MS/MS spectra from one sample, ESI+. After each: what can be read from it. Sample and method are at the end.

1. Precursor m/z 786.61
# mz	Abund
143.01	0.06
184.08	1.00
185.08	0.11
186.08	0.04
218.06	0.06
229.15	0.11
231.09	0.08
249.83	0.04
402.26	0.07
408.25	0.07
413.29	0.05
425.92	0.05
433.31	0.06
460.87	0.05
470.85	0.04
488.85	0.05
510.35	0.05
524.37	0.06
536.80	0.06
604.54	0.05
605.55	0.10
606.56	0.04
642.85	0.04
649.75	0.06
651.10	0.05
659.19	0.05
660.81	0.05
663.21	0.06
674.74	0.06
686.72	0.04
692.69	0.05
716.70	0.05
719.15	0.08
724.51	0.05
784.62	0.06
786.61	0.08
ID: Tentative composition C44H85NO8P+. A better scan would help confirm this. Retention 436 s.

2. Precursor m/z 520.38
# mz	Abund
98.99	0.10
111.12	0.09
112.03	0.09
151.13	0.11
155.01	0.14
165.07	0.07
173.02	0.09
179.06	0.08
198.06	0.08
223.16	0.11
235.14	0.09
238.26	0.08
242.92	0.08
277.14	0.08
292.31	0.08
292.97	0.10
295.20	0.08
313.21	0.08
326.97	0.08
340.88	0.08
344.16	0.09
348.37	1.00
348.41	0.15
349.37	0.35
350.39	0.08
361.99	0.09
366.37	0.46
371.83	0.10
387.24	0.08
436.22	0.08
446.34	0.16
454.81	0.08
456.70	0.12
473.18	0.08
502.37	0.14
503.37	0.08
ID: Tentative composition C27H55NO6P+. A better scan would help confirm this. Retention 461 s.

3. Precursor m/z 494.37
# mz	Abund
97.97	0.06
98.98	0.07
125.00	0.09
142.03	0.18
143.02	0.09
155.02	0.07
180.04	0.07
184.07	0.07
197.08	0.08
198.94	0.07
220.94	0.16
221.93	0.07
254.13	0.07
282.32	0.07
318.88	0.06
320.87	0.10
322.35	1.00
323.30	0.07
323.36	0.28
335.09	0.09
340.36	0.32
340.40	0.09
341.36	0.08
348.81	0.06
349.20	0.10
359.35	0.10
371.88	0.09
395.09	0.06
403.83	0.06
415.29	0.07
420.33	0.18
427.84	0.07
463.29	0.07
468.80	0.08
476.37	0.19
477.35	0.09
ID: A weak lead: LPE O-20:1, C25H52NO6P, [M+H]+. A better scan would help confirm this. Retention 456 s.

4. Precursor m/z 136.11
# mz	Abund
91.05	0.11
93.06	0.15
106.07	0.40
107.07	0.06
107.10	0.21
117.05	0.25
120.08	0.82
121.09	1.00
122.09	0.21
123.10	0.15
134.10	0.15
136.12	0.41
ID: Composition C9H14N+; not identified further. Retention 489 s.

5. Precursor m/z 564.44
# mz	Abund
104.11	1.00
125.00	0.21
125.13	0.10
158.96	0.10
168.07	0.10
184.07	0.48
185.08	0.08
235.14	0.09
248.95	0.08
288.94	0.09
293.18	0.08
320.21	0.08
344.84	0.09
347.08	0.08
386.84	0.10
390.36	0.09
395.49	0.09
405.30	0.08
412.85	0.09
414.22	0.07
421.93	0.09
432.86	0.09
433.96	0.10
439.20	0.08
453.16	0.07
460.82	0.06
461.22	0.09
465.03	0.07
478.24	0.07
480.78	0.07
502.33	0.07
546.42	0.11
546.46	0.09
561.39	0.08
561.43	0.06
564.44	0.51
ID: Assigned ions: 184.07 C5H15NO4P+, 168.07 C8H10NO3+, 125.13 C9H17+, 104.11 C5H14NO+. Probably LPC O-22:1, C30H62NO6P, as [M+H]+. Retention 477 s.

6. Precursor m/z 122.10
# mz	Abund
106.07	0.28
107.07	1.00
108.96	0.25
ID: Tentative composition C8H12N+. A better scan would help confirm this. Retention 435 s.

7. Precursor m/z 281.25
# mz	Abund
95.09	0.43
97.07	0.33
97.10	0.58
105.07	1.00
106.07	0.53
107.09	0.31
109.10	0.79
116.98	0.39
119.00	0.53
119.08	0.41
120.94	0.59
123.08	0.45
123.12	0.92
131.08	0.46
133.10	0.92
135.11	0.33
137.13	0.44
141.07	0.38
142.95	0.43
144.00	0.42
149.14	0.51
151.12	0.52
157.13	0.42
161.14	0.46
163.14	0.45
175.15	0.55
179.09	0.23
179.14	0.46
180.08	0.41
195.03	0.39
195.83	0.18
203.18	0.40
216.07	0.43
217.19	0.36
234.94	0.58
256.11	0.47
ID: Tentative composition C18H33O2+. A better scan would help confirm this. Retention 470 s.

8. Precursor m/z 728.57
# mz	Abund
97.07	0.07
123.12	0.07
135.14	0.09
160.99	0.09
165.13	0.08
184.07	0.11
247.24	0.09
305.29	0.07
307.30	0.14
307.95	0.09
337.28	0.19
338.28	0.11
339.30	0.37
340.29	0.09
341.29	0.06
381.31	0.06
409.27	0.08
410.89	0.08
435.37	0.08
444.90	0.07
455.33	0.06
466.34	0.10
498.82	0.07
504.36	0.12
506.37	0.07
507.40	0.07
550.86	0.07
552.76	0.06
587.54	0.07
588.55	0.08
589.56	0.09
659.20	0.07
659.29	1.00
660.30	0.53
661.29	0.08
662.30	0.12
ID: Tentative composition C41H79NO7P+. A better scan would help confirm this. Retention 480 s.

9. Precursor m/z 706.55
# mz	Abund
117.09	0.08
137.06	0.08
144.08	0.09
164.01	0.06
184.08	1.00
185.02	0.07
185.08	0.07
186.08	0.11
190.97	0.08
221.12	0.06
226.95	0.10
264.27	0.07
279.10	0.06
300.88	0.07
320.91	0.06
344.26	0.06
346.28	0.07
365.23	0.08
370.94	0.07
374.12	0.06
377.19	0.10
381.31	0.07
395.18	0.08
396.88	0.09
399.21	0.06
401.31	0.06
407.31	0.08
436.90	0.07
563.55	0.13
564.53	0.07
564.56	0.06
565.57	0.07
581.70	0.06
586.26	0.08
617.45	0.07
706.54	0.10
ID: A weak lead: PC 30:0, C38H76NO8P, [M+H]+. A better scan would help confirm this. Retention 509 s.

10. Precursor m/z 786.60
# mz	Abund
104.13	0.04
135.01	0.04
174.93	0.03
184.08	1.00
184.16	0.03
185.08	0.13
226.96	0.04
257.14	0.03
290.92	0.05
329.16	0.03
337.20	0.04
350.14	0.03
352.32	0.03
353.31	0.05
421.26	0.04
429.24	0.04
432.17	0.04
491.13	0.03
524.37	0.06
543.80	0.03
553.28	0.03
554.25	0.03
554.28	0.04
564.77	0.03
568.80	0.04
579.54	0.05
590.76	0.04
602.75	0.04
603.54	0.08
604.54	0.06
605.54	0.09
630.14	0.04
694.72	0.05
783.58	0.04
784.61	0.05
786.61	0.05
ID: Tentative composition C44H85NO8P+. Class: Glycerophospholipids. Retention 476 s.

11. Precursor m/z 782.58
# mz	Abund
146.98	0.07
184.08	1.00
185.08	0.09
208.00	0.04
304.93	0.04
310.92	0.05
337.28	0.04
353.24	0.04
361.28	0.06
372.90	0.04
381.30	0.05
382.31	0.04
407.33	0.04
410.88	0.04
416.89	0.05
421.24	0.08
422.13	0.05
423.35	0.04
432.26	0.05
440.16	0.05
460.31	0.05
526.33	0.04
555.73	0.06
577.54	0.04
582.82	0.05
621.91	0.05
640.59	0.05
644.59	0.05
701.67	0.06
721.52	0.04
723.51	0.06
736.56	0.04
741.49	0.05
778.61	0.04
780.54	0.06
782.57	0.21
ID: A weak lead: PC 36:4, C44H80NO8P, [M+H]+. Retention 509 s.

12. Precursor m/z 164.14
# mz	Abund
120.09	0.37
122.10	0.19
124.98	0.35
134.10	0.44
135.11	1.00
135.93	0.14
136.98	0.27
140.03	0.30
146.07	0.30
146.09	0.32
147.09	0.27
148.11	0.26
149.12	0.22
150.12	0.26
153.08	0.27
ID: Tentative composition C11H18N+. A better scan would help confirm this. Retention 490 s.

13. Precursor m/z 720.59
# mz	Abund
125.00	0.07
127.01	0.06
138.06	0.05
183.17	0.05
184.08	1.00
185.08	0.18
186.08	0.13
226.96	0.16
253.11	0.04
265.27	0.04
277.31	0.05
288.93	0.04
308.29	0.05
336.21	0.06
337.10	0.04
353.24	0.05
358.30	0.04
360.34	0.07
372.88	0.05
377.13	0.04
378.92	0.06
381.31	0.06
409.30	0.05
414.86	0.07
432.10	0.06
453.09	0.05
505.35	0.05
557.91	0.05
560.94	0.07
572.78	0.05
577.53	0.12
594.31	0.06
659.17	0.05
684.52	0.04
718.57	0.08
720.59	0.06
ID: C40H83NO7P+; most likely C40H82NO7P as [M+H]+. No structure assigned. Class: Glycerophospholipids. Retention 509 s.

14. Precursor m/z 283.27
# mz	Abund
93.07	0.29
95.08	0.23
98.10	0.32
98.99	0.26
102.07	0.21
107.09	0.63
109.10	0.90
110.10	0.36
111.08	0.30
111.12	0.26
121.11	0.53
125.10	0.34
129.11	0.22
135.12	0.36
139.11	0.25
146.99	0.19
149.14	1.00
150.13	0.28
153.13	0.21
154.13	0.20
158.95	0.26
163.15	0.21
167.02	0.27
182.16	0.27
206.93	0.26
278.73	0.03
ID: Tentative composition C18H35O2+. A better scan would help confirm this. Retention 499 s.

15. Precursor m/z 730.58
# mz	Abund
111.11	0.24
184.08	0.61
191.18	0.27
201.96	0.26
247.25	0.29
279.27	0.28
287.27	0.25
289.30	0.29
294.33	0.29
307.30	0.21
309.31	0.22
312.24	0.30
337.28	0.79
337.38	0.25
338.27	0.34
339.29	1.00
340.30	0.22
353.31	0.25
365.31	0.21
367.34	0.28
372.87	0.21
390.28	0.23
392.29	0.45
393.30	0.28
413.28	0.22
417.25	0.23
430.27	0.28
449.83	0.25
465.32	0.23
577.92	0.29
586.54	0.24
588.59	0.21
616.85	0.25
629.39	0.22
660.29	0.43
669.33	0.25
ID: Assigned ions: 390.28 C20H41NO4P+, 339.29 C21H39O3+, 184.08 C5H15NO4P+. Tentative composition C41H81NO7P+. Retention 487 s.

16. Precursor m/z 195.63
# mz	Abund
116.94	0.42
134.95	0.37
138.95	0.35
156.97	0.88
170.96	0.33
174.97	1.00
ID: Likely inorganic or metal-containing ion. Retention 493 s.

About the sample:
Species: Homo sapiens
Mass spectrometer: maXis
Material: sputum
Extract: ethyl acetate then methanol
Clinical group: cystic fibrosis
Method: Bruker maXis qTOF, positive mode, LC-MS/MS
Dataset: CF Sputum Samples Exacerbation Longitudinal
